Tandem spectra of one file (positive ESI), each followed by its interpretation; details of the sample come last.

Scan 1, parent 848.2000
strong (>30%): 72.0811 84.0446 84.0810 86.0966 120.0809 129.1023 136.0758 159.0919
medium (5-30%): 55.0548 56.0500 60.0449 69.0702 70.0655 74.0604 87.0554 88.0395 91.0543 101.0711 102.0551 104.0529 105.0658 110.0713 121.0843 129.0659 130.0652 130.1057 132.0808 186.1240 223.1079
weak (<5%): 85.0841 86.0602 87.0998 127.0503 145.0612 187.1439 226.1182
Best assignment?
Low-mass fragments fit 159.0919 C10H11N2+, 136.0758 C8H10NO+, 132.0808 C9H10N+, 130.0652 C9H8N+, 129.1023 C6H13N2O+, 129.0659 C5H9N2O2+, 120.0809 C8H10N+, 110.0713 C5H8N3+, 105.0658 C3H9N2O2+, 102.0551 C4H8NO2+, 101.0711 C4H9N2O+, 91.0543 C7H7+, 88.0395 C3H6NO2+, 87.0554 C3H7N2O+, 86.0966 C5H12N+, 84.0810 C5H10N+, 84.0446 C4H6NO+, 74.0604 C3H8NO+, 72.0811 C4H10N+, 70.0655 C4H8N+, 69.0702 C5H9+, 60.0449 C2H6NO+, 56.0500 C3H6N+, 55.0548 C4H7+. RT 237 s.

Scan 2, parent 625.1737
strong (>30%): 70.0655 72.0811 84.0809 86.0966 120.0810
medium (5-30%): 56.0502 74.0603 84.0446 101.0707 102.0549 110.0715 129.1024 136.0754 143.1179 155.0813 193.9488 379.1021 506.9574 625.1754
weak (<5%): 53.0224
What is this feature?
Low-mass fragments fit 143.1179 C7H15N2O+, 129.1024 C6H13N2O+, 120.0810 C8H10N+, 110.0715 C5H8N3+, 102.0549 C4H8NO2+, 101.0707 C4H9N2O+, 86.0966 C5H12N+, 84.0809 C5H10N+, 84.0446 C4H6NO+, 74.0603 C3H8NO+, 72.0811 C4H10N+, 70.0655 C4H8N+, 56.0502 C3H6N+. RT 177 s.

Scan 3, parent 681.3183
strong (>30%): 681.3218 [C27H46N8NaO11+ precursor]
medium (5-30%): 63.0801 70.0654 [C4H8N+] 129.1024 [C6H13N2O+] 174.8690 177.1214 266.7195 311.8492 342.1431 538.2594 [C21H37N7NaO8+] 584.2676 614.3391 [C26H46N8O9+•]
Annotation?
C27H46N8NaO11+; most likely C27H46N8O11 as [M+Na]+. No structure assigned. Another ion of the same compound would help confirm this. RT 32 s.

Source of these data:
Organism: Mus musculus
Mass spectrometer: Q Exactive
Study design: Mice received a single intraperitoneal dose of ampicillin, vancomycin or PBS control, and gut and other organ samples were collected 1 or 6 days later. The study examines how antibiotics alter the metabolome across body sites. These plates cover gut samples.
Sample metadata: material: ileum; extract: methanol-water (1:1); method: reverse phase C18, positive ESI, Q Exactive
Study: ABX 3D Mouse Plates 1-16
